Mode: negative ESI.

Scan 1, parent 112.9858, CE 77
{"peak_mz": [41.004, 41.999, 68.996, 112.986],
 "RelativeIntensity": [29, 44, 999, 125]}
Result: [M-H]- of C2HF3O2; a weak lead is Trifluoroacetic acid, O=C(O)C(F)(F)F or something close to it. Likely class: Carboxylic acids and derivatives. Estimated probability 0.52. It comes off at 1.6 min.
Ranked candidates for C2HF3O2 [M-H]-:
Trifluoroacetic acid, O=C(O)C(F)(F)F, p=49%
not listed, p=51%
Assigned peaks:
68.996 = CF3-
112.986 = C2F3O2- precursor

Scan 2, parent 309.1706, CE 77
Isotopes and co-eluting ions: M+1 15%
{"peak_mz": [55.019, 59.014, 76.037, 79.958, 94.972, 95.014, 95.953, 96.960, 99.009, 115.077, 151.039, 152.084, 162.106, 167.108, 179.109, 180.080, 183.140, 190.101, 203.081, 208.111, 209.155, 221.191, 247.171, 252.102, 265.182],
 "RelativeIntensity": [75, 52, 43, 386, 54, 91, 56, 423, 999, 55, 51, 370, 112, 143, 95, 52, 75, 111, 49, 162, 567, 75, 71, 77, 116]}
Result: Ion formula probably C17H25O5-. This scan alone may not settle the call. Estimated probability 0.82. It comes off at 1.5 min.
Assigned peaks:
55.019 = C3H3O-
59.014 = C2H3O2-
95.014 = C5H3O2-
99.009 = C4H3O3-
115.077 = C6H11O2-
152.084 = C9H12O2-•
162.106 = C11H14O-•
167.108 = C10H15O2-
179.109 = C11H15O2-
183.140 = C11H19O2-
208.111 = C12H16O3-•
209.155 = C13H21O2-
221.191 = C15H25O-
247.171 = C16H23O2-
265.182 = C16H25O3-

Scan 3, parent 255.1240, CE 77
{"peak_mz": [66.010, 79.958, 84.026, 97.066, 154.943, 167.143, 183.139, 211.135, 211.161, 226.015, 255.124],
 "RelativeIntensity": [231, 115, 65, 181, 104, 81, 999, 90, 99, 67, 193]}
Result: Ranked ion formulas (unconfirmed): C13H19O5- (score 0.39, explains 36%). The spectrum may be mixed. It comes off at 1.6 min.

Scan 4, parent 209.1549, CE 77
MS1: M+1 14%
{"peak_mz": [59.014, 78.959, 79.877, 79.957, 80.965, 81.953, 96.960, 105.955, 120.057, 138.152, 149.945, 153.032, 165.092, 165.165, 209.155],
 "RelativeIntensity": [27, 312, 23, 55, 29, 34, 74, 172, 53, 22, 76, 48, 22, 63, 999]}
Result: The ion is C13H21O2-. May be an in-source fragment. It comes off at 1.6 min.

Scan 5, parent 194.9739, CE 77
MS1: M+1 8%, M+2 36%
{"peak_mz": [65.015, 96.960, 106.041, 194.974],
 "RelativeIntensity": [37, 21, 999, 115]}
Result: Likely inorganic or metal-containing ion. This scan alone may not settle the call. Estimated probability 0.78. It comes off at 1.6 min.

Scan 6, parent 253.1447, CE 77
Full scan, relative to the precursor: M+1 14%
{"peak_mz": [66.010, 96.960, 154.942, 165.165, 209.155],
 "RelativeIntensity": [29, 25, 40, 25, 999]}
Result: [M-H]- of C14H22O4; best candidate, uncertain: C=C1C(=O)OC(CCCCCCCC)C1C(=O)O. Estimated probability 0.60. It comes off at 1.6 min.
Ranked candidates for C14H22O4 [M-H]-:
C=C1C(=O)OC(CCCCCCCC)C1C(=O)O, p=60%
not listed, p=40%
Assigned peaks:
209.155 = C13H21O2-

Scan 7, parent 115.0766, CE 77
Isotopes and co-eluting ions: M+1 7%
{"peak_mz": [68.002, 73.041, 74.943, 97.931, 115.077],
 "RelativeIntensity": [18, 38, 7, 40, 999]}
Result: Likely formula C6H12O2 ([M-H]-, ion C6H11O2-). It comes off at 1.6 min.

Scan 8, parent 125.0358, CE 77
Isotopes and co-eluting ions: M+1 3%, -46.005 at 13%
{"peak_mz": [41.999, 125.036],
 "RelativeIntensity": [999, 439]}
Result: The ion is C5H5N2O2-. This scan alone may not settle the call. Estimated probability 0.97. It comes off at 1.6 min.
Assigned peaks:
41.999 = CNO-
125.036 = C5H5N2O2- precursor

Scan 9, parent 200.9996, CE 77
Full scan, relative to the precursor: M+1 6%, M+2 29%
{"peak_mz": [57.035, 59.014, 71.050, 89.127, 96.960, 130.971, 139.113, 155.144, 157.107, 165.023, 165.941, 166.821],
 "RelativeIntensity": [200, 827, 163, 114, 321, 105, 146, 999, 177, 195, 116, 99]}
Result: Likely formula C5H10O4S ([M+Cl]-, ion C5H10ClO4S-). Likely class: Organic sulfuric acids and derivatives. This ion alone may not settle the call. Estimated probability 0.93. It comes off at 1.6 min.
Assigned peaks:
57.035 = C3H5O-
59.014 = C2H3O2-
71.050 = C4H7O-
96.960 = HO4S-
165.023 = C5H9O4S-

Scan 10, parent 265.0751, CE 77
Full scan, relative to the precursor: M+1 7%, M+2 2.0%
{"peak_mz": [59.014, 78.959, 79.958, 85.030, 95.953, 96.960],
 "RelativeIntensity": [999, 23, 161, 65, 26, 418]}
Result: Likely formula C10H18O6S ([M-H]-, ion C10H17O6S-). This scan alone may not settle the call. Estimated probability 0.72. It comes off at 1.6 min.
Assigned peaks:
59.014 = C2H3O2-
85.030 = C4H5O2-
96.960 = HO4S-

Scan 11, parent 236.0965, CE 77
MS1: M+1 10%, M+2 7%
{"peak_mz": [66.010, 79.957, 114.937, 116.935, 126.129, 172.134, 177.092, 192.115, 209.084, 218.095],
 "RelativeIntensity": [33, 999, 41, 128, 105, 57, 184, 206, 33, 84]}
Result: Ranked ion formulas (unconfirmed): C9H18NO4S- (score 0.59, explains 43%). Top candidate: [M-H]- of C9H19NO4S. Assuming C9H18NO4S-: fragment formulas: 172.134 C9H18NO2-, 126.129 C8H16N-. It comes off at 1.6 min.

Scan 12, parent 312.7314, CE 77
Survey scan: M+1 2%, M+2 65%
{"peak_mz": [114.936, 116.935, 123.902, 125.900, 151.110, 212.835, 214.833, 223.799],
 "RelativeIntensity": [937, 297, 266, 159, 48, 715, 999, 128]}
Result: Likely inorganic or metal-containing ion. Estimated probability 0.80. It comes off at 1.6 min.

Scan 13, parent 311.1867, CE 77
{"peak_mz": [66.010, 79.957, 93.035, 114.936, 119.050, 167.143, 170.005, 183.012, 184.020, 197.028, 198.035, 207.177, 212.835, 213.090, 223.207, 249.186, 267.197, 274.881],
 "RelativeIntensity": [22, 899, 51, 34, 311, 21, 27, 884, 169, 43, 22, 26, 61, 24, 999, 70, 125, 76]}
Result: Likely formula C17H28O5 ([M-H]-, ion C17H27O5-). The spectrum may be mixed. It comes off at 1.5 min.

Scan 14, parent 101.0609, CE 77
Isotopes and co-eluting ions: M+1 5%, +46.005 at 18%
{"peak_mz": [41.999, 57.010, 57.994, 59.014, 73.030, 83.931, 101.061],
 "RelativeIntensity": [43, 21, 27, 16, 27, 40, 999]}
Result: Likely formula C5H10O2 ([M-H]-, ion C5H9O2-). It comes off at 1.5 min.

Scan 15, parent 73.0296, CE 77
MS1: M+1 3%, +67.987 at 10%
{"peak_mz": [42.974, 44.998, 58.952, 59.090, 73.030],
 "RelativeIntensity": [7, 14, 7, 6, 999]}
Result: The ion is C3H5O2-. It comes off at 1.6 min.

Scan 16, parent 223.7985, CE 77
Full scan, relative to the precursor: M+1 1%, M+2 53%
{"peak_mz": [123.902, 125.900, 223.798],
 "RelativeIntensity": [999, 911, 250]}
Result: Likely inorganic or metal-containing ion. This scan alone may not settle the call. Estimated probability 0.78. It comes off at 1.6 min.

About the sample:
MS platform: Thermo Orbitrap Exploris 240
Run type: pooled QC
Sample metadata: material: Bacterial cells
Dataset: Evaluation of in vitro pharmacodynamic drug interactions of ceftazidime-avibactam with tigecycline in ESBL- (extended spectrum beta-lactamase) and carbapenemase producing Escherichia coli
